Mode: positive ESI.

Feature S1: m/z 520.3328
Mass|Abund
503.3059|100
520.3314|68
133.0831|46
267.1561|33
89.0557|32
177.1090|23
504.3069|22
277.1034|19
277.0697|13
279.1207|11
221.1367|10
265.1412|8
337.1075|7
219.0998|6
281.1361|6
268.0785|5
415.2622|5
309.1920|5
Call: [M+NH4]+ of C22H46O12, probably undecaethylene glycol, OCCOCCOCCOCCOCCOCCOCCOCCOCCOCCOCCO. Estimated probability 0.79. RT 153 s.
Chance of each structure for C22H46O12 [M+NH4]+: undecaethylene glycol, OCCOCCOCCOCCOCCOCCOCCOCCOCCOCCOCCO 79%; other 21%
Peak assignments: 219.0998 C13H15O3+; 221.1367 C10H21O5+; 265.1412 C15H21O4+; 267.1561 C15H23O4+; 277.1034 C15H17O5+; 279.1207 C15H19O5+; 281.1361 C15H21O5+; 503.3059 C22H47O12+ loss of NH3; 520.3314 C22H50NO12+ (precursor)

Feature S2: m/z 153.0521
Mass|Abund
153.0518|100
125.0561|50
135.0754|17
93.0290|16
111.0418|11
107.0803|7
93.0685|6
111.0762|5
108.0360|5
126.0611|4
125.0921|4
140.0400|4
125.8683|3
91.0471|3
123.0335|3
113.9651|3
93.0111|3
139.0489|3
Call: Best ion formula, uncertain: C6H10NaO3+. A better scan would help confirm this. Estimated probability 0.75. RT 146 s.
Peak assignments: 93.0290 C4H6NaO+ loss of C2H4O2; 111.0418 C4H8NaO2+ loss of C2H2O; 125.0561 C5H10NaO2+ loss of CO; 153.0518 C6H10NaO3+ (precursor)

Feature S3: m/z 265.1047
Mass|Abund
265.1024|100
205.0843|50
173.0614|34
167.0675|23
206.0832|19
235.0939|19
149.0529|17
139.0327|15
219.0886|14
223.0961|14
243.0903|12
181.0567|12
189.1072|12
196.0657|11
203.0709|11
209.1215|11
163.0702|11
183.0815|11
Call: Losses from the precursor: CH2O to 235.0939, C2H4O2 to 205.0843. No confident formula. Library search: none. RT 149 s.

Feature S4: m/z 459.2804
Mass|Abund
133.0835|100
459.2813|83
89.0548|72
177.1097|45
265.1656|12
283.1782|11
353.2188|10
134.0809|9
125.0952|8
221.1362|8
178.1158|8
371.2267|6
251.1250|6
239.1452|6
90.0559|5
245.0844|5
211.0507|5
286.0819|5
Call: Ion formula C20H43O11+; adduct and structure open. A better scan would help confirm this. Much of the strong signal is not assigned to this ion. RT 151 s.

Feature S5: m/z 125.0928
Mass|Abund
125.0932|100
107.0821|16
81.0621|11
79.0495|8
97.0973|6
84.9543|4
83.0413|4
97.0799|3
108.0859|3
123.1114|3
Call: Best ion formula, uncertain: C6H14NaO+. A better scan would help confirm this. RT 155 s.

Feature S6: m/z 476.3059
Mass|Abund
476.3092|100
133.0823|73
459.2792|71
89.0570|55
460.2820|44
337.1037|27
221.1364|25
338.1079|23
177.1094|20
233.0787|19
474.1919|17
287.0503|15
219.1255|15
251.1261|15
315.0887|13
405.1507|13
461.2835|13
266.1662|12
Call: Best ion formula, uncertain: C20H46NO11+. Much of the strong signal is not assigned to this ion. RT 151 s.

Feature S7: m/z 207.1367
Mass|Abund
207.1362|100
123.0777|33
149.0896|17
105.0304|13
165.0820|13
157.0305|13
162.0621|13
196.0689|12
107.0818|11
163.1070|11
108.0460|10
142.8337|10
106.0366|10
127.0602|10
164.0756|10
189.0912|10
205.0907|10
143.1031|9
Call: Ion formula C13H19O2+; adduct and structure open. A better scan would help confirm this. RT 143 s.

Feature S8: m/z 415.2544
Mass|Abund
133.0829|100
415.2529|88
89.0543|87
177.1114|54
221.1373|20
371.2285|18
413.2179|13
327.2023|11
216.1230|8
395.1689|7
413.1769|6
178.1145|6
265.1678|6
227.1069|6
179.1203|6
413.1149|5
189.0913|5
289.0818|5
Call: Ion formula C18H39O10+; adduct and structure open. A better scan would help confirm this. Much of the strong signal is not assigned to this ion. RT 147 s.

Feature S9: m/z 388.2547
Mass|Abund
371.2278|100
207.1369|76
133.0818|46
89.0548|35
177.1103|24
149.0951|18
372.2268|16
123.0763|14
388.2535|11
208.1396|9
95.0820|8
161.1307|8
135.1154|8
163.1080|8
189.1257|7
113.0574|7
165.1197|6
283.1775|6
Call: Best ion formula, uncertain: C16H38NO9+. This ion alone may not settle the call. Estimated probability 0.84. RT 143 s.
Peak assignments: 135.1154 C10H15+; 149.0951 C10H13O+; 161.1307 C12H17+; 177.1103 C8H17O4+; 189.1257 C13H17O+; 207.1369 C13H19O2+; 371.2278 C16H35O9+ loss of NH3; 388.2535 C16H38NO9+ (precursor)

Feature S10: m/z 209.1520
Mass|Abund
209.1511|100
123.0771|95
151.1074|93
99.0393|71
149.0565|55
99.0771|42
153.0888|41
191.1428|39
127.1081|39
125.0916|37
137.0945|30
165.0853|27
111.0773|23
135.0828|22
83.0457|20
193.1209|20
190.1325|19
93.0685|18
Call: Best ion formula, uncertain: C13H21O2+. A better scan would help confirm this. Much of the strong signal is not assigned to this ion. RT 154 s.

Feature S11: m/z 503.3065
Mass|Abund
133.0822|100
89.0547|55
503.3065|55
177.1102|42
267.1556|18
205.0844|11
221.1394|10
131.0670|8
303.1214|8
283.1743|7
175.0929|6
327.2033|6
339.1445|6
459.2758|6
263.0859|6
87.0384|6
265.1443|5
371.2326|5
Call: Ion formula C22H47O12+; adduct and structure open. A better scan would help confirm this. Much of the strong signal is not assigned to this ion. RT 153 s.

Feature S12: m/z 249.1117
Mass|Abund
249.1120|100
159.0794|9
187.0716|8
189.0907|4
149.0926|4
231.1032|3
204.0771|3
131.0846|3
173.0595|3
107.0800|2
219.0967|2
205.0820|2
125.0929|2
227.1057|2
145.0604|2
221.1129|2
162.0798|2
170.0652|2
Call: Ion formula C14H17O4+; adduct and structure open. RT 152 s.

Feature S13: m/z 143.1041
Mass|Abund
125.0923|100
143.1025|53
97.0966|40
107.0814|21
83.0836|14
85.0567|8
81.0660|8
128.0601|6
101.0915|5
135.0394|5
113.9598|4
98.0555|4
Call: Losses from the precursor: H2O to 125.0923, C2H4O2 to 83.0836. Low-mass fragments fit 83.0836 C6H11+. No confident formula. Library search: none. RT 155 s.

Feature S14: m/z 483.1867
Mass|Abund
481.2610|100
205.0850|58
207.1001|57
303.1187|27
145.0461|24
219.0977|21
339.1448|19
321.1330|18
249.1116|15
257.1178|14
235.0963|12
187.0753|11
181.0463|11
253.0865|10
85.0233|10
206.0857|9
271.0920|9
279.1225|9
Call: Losses from the precursor: C6H10O5 to 321.1330. No confident formula. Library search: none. RT 152 s.

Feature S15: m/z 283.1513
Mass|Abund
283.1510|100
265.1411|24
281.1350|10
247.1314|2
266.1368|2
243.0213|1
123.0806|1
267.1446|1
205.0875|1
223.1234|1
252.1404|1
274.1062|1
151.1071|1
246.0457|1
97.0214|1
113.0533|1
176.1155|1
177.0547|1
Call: Best ion formula, uncertain: C13H24NaO5+. Estimated probability 0.71. RT 147 s.
Peak assignments: 123.0806 C8H11O+; 265.1411 C13H22NaO4+ loss of H2O; 283.1510 C13H24NaO5+ (precursor)

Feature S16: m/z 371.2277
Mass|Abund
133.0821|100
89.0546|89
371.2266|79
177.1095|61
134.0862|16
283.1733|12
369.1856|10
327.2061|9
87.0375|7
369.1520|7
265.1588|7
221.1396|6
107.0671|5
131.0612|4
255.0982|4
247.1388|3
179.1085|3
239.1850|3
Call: Ion formula C16H35O9+; adduct and structure open. A better scan would help confirm this. Much of the strong signal is not assigned to this ion. RT 142 s.

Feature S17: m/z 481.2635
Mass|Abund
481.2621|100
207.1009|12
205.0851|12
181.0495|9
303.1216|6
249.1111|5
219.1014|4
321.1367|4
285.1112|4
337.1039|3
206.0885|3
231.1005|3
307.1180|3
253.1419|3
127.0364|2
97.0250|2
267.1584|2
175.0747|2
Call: Tentatively decaethylene glycol, OCCOCCOCCOCCOCCOCCOCCOCCOCCOCCO (C20H42O11, [M+Na]+). This ion alone may not settle the call. Estimated probability 0.69. RT 152 s.
Peak assignments: 97.0250 C3H6NaO2+; 127.0364 C4H8NaO3+; 175.0747 C11H11O2+; 181.0495 C9H9O4+; 205.0851 C12H13O3+; 207.1009 C12H15O3+; 219.1014 C13H15O3+

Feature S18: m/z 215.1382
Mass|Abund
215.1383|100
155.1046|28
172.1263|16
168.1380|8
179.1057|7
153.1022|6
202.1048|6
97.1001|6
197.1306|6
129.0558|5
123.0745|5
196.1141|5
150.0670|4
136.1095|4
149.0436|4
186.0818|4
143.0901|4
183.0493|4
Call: Ion formula C10H19N2O3+; adduct and structure open. A better scan would help confirm this. RT 149 s.

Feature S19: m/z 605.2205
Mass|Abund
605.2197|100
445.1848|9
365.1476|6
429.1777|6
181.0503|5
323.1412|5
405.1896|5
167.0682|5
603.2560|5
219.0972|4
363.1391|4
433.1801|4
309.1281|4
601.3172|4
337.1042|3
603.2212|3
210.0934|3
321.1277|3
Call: Best ion formula, uncertain: C28H38NaO13+. Estimated probability 0.81. RT 152 s.
Chance of each structure for C28H38O13 [M+Na]+: COc1cc(C2c3c(cc(OC)c(OC)c3O)CC(CO)C2COC2OC(CO)C(O)C(O)C2O)cc(OC)c1O 7%; Lyoniresinol 9'-glucoside, COc1cc(C2c3c(cc(OC)c(O)c3OC)CC(CO)C2COC2OC(CO)C(O)C(O)C2O)cc(OC)c1O 5%; Lyoniresinol 9-glucoside, COc1cc(C2c3c(cc(OC)c(O)c3OC)CC(COC3OC(CO)C(O)C(O)C3O)C2CO)cc(OC)c1O 3%; other 85%
Peak assignments: 181.0503 C9H9O4+; 219.0972 C11H16NaO3+; 337.1042 C18H18NaO5+; 429.1777 C20H29O10+; 605.2197 C28H38NaO13+ (precursor)

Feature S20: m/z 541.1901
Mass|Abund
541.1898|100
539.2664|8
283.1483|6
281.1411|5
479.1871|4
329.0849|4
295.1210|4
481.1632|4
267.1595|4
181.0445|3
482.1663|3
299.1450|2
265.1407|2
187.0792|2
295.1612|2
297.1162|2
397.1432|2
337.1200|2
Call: Best ion formula, uncertain: C23H34NaO13+. This ion alone may not settle the call. Estimated probability 0.63. RT 153 s.
Peak assignments: 181.0445 C7H10NaO4+; 267.1595 C15H23O4+; 297.1162 C11H21O9+; 479.1871 C22H32NaO10+ loss of CH2O3; 481.1632 C21H30NaO11+ loss of C2H4O2; 541.1898 C23H34NaO13+ (precursor)

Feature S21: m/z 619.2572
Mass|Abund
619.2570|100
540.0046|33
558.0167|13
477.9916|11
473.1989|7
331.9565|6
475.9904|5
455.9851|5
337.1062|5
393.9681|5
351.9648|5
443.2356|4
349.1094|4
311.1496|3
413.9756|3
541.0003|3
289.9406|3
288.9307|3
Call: Best ion formula, uncertain: C26H44NaO15+. RT 155 s.

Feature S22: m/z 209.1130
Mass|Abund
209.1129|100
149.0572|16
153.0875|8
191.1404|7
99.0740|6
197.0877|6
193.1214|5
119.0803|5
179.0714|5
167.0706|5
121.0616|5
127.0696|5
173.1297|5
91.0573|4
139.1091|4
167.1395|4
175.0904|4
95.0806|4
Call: Best ion formula, uncertain: C10H18NaO3+. The call may need more than this one scan. RT 155 s.

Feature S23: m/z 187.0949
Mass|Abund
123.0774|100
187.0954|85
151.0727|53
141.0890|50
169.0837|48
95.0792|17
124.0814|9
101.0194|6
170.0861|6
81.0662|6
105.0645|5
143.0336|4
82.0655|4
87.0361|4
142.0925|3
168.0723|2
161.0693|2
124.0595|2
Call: Ion formula C9H15O4+; adduct and structure open. A better scan would help confirm this. RT 144 s.

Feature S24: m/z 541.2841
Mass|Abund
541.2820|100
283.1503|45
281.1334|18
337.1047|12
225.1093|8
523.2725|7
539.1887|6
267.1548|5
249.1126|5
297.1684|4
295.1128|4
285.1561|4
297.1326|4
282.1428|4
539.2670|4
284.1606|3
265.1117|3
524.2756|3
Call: Losses from the precursor: H2O to 523.2725. Ranked ion formulas (unconfirmed): C29H41N4O4S+ (score 0.09, explains 92%). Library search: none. RT 149 s.

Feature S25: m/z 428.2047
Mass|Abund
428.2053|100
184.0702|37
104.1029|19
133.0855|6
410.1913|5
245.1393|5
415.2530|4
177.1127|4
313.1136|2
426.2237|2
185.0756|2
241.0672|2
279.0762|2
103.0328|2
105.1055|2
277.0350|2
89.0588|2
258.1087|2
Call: Tentatively the lipid LPC 9:1;O2 (C17H34NO9P, [M+H]+). Estimated probability 0.58. RT 148 s.
Peak assignments: 89.0588 C4H9O2+; 133.0855 C6H13O3+; 177.1127 C8H17O4+; 258.1087 C8H21NO6P+; 410.1913 C17H33NO8P+ loss of H2O; 428.2053 C17H35NO9P+ (precursor)

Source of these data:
Sample origin: Homo sapiens
Acquired on: maXis
Study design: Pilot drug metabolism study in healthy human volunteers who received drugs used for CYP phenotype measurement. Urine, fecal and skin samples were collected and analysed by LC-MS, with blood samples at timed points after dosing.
Material: skin
Clinical group: healthy
Title: DrugMetabolism
Tags: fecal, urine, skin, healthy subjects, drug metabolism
